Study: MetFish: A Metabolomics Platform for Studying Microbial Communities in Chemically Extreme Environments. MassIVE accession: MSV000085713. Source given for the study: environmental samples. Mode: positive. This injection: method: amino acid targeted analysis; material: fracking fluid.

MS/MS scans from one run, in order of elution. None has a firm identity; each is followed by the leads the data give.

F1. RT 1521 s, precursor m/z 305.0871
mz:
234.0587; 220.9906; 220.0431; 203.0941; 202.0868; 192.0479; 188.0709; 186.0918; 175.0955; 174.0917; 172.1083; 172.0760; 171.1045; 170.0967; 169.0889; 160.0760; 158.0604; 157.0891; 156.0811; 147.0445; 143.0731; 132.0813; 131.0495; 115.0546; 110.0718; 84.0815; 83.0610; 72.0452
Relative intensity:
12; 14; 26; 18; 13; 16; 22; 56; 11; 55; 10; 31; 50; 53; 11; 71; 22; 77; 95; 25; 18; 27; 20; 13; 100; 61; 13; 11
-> By mass alone: 110.0718 C5H8N3+, 84.0815 C5H10N+, 83.0610 C4H7N2+, 72.0452 C3H6NO+. Formula: undetermined. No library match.

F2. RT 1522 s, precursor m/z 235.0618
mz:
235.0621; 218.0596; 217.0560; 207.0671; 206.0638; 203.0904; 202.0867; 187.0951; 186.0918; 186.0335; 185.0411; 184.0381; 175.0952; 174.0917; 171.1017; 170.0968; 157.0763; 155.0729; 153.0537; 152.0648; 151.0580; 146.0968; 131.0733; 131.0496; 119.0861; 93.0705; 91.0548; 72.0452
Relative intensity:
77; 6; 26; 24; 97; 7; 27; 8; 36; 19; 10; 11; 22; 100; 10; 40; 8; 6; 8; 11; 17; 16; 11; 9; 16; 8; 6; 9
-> By mass alone: 157.0763 C10H9N2+, 146.0968 C10H12N+, 119.0861 C9H11+, 93.0705 C7H9+, 91.0548 C7H7+, 72.0452 C3H6NO+. Formula: undetermined. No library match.

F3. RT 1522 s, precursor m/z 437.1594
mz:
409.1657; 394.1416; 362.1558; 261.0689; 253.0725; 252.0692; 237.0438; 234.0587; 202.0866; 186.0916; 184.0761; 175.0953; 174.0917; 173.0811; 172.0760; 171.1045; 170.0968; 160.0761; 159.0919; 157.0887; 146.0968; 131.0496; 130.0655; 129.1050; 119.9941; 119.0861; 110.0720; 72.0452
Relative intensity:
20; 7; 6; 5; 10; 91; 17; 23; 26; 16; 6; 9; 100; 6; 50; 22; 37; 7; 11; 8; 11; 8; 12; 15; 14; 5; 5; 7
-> Losses from the precursor: CO to 409.1657. By mass alone: 159.0919 C10H11N2+, 146.0968 C10H12N+, 130.0655 C9H8N+, 119.0861 C9H11+, 110.0720 C5H8N3+, 72.0452 C3H6NO+. Formula: undetermined. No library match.
